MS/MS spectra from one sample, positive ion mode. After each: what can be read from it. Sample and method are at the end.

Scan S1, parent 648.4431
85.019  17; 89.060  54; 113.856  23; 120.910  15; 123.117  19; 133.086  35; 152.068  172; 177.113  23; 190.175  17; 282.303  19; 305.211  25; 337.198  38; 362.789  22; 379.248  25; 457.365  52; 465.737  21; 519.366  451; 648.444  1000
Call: Fragments with one fitting formula: 133.086 C6H13O3+, 89.060 C4H9O2+. RT = 4.3 min

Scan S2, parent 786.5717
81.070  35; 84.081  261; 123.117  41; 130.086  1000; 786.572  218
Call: Fragments with one fitting formula: 130.086 C6H12NO2+, 84.081 C5H10N+. Often a marker: 84.081 (lysine or pipecolate immonium); isomers are possible. RT = 4.3 min

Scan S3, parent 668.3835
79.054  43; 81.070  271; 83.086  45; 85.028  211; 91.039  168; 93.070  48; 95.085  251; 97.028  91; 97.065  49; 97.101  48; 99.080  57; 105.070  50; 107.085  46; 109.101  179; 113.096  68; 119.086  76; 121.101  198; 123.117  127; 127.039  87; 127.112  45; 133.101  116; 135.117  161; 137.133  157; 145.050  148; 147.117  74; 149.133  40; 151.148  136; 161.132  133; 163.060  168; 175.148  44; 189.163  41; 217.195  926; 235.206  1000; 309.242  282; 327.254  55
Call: Ion formula probably C31H58NO14+. RT = 4.3 min.
Assigned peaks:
- 79.054 C6H7+
- 81.070 C6H9+
- 83.086 C6H11+
- 85.028 C4H5O2+
- 91.039 C3H7O3+
- 93.070 C7H9+
- 95.085 C7H11+
- 97.028 C5H5O2+
- 97.065 C6H9O+
- 97.101 C7H13+
- 99.080 C6H11O+
- 105.070 C8H9+
- 107.085 C8H11+
- 109.101 C8H13+
- 113.096 C7H13O+
- 119.086 C9H11+
- 121.101 C9H13+
- 123.117 C9H15+
- 127.039 C6H7O3+
- 127.112 C8H15O+
- 133.101 C10H13+
- 135.117 C10H15+
- 137.133 C10H17+
- 145.050 C6H9O4+
- 147.117 C11H15+
- 151.148 C11H19+
- 161.132 C12H17+
- 163.060 C6H11O5+
- 175.148 C13H19+
- 189.163 C14H21+
- 217.195 C16H25+
- 235.206 C16H27O+
- 309.242 C19H33O3+
- 327.254 C19H35O4+

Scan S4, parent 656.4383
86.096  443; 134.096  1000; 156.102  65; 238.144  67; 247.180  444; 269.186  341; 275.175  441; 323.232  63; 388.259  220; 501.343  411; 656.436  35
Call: Fragments with one fitting formula: 156.102 C8H14NO2+, 134.096 C9H12N+, 86.096 C5H12N+. Often a marker: 86.096 (leucine or isoleucine immonium); isomers are possible. RT = 4.3 min

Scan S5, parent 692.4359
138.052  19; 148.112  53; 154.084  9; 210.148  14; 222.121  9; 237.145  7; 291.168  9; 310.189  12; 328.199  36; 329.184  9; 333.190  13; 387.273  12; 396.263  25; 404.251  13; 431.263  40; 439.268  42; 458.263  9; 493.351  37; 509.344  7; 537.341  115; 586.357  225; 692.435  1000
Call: Ion formula probably C37H59N5NaO6+. This ion alone may not settle the call. RT = 4.4 min.
Assigned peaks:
- 138.052 C5H9NNaO2+
- 148.112 C10H14N+
- 210.148 C12H20NO2+
- 310.189 C17H25N3NaO+
- 333.190 C15H26N4NaO3+
- 431.263 C21H36N4NaO4+
- 439.268 C23H36N4NaO3+
- 537.341 C29H46N4NaO4+
- 586.357 C29H49N5NaO6+
- 692.435 precursor

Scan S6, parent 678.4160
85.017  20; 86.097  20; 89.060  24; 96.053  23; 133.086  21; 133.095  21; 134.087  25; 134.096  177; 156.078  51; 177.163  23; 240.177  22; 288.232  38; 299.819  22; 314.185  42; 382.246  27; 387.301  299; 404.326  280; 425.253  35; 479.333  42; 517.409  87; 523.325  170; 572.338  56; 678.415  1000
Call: Fragments with one fitting formula: 134.096 C9H12N+, 89.060 C4H9O2+, 86.097 C5H12N+. RT = 4.4 min

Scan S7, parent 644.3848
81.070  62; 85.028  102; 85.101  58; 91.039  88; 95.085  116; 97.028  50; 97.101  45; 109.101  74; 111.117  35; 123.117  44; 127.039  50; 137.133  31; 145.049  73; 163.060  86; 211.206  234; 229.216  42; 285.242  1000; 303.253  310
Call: Ion formula probably C29H58NO14+. RT = 4.4 min.
Assigned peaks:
- 81.070 C6H9+
- 85.028 C4H5O2+
- 85.101 C6H13+
- 91.039 C3H7O3+
- 95.085 C7H11+
- 97.028 C5H5O2+
- 97.101 C7H13+
- 109.101 C8H13+
- 123.117 C9H15+
- 127.039 C6H7O3+
- 145.049 C6H9O4+
- 163.060 C6H11O5+
- 211.206 C14H27O+
- 229.216 C14H29O2+
- 285.242 C17H33O3+
- 303.253 C17H35O4+

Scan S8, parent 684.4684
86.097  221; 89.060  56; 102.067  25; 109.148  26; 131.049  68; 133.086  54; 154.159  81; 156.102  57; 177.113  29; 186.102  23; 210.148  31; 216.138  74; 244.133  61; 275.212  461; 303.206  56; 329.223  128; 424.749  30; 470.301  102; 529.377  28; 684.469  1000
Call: Fragments with one fitting formula: 156.102 C8H14NO2+, 154.159 C10H20N+, 133.086 C6H13O3+, 89.060 C4H9O2+, 86.097 C5H12N+. Often a marker: 86.097 (leucine or isoleucine immonium); isomers are possible. RT = 4.4 min

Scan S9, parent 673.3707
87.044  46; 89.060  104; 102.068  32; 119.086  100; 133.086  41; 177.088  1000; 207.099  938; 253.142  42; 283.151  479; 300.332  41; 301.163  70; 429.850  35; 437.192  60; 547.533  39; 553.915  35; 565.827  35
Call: Candidate ion formulas, none certain: C39H54NaO8+ 0.19. Fragments with one fitting formula: 119.086 C9H11+, 89.060 C4H9O2+. RT = 4.4 min

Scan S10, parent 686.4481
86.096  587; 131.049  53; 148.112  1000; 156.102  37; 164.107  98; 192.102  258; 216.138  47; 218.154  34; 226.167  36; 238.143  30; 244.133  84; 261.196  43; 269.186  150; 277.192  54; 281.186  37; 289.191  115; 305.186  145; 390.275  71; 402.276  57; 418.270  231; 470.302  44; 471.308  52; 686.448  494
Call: Ion formula probably C37H60N5O7+. RT = 4.5 min.
Assigned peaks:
- 86.096 C5H12N+
- 131.049 C9H7O+
- 148.112 C10H14N+
- 164.107 C10H14NO+
- 192.102 C11H14NO2+
- 216.138 C14H18NO+
- 244.133 C15H18NO2+
- 261.196 C16H25N2O+
- 269.186 C14H25N2O3+
- 277.192 C16H25N2O2+
- 289.191 C17H25N2O2+
- 305.186 C17H25N2O3+
- 390.275 C22H36N3O3+
- 402.276 C23H36N3O3+
- 418.270 C23H36N3O4+
- 470.302 C27H40N3O4+
- 471.308 C24H43N2O7+
- 686.448 precursor

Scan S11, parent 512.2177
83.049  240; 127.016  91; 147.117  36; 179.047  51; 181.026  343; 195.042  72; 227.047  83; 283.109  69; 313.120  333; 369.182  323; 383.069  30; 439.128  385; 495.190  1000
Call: Candidate ion formulas, none certain: C21H40NO9P2+ 0.82; C26H34F3NO4P+ 0.14. Under C21H40NO9P2+: assigned ions: 495.190 C21H37O9P2+, 439.128 C17H29O9P2+, 369.182 C19H30O5P+, 313.120 C15H22O5P+, 283.109 C14H20O4P+, 227.047 C10H12O4P+, 195.042 C6H12O5P+, 181.026 C5H10O5P+, 179.047 C6H12O4P+, 127.016 C2H8O4P+, 83.049 C5H7O+. Mass differences fit NH3 to 495.190. RT = 4.5 min

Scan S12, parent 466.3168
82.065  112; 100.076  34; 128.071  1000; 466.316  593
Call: Candidate ion formulas, none certain: C26H44NO6+ 0.90. The first would be C26H43NO6 as [M+H]+. Under C26H44NO6+: peaks explained: 128.071 C6H10NO2+, 82.065 C5H8N+. RT = 4.6 min

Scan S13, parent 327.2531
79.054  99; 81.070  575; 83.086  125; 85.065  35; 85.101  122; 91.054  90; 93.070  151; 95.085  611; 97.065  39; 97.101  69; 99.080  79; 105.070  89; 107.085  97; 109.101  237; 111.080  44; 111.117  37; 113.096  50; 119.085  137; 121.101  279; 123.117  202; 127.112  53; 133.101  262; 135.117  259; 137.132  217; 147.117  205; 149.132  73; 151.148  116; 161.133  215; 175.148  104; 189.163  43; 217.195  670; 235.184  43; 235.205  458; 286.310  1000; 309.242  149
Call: The ion is C19H35O4+. RT = 4.6 min.
Assigned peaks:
- 79.054 C6H7+
- 81.070 C6H9+
- 83.086 C6H11+
- 85.101 C6H13+
- 91.054 C7H7+
- 93.070 C7H9+
- 95.085 C7H11+
- 97.101 C7H13+
- 99.080 C6H11O+
- 105.070 C8H9+
- 107.085 C8H11+
- 109.101 C8H13+
- 111.080 C7H11O+
- 113.096 C7H13O+
- 119.085 C9H11+
- 121.101 C9H13+
- 123.117 C9H15+
- 127.112 C8H15O+
- 133.101 C10H13+
- 135.117 C10H15+
- 137.132 C10H17+
- 147.117 C11H15+
- 149.132 C11H17+
- 151.148 C11H19+
- 161.133 C12H17+
- 175.148 C13H19+
- 217.195 C16H25+
- 235.205 C16H27O+ (loss of C3H8O3)
- 309.242 C19H33O3+ (loss of H2O)

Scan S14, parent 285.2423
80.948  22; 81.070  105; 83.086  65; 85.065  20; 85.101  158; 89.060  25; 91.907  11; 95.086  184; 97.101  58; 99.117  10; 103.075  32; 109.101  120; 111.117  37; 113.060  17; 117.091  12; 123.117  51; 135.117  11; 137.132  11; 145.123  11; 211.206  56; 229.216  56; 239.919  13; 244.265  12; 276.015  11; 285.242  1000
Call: A weak lead: MG 14:0, C17H34O4, [M+H-H2O]+. RT = 4.7 min.
Assigned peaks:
- 81.070 C6H9+
- 83.086 C6H11+
- 85.065 C5H9O+
- 85.101 C6H13+
- 95.086 C7H11+
- 97.101 C7H13+
- 99.117 C7H15+
- 103.075 C5H11O2+
- 109.101 C8H13+
- 111.117 C8H15+
- 113.060 C6H9O2+
- 117.091 C6H13O2+
- 123.117 C9H15+
- 135.117 C10H15+
- 137.132 C10H17+
- 145.123 C8H17O2+
- 211.206 C14H27O+ (loss of C3H6O2)
- 229.216 C14H29O2+ (loss of C3H4O)
- 285.242 precursor

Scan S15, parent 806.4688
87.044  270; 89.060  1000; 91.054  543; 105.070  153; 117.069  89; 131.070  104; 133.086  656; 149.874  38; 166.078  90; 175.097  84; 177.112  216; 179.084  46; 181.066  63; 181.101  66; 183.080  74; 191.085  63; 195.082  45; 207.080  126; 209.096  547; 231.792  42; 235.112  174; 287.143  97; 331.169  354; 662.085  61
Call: Fragments with one fitting formula: 133.086 C6H13O3+, 131.070 C6H11O3+, 117.069 C9H9+, 105.070 C8H9+, 91.054 C7H7+, 89.060 C4H9O2+, 87.044 C4H7O2+. Often a marker: 133.086 (polyethylene glycol unit), 91.054 (benzyl or tropylium), 89.060 (polyethylene glycol unit); isomers are possible. RT = 4.8 min

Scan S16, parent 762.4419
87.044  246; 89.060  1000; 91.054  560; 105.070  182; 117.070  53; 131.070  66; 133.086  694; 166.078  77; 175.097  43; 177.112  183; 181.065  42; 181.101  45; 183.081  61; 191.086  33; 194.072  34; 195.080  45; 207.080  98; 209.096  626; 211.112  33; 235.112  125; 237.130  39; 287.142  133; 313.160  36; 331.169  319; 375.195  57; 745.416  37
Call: Fragments with one fitting formula: 133.086 C6H13O3+, 131.070 C6H11O3+, 117.070 C9H9+, 105.070 C8H9+, 91.054 C7H7+, 89.060 C4H9O2+, 87.044 C4H7O2+. Often a marker: 133.086 (polyethylene glycol unit), 91.054 (benzyl or tropylium), 89.060 (polyethylene glycol unit); isomers are possible. RT = 4.8 min

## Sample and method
Species: Tunicata
Acquired on: Q Exactive
Preparation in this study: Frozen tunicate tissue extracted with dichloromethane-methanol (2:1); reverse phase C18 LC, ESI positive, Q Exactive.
Extract: dichloromethane-methanol (2:1)
Method: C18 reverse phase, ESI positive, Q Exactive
Material: tunicate tissue
Title: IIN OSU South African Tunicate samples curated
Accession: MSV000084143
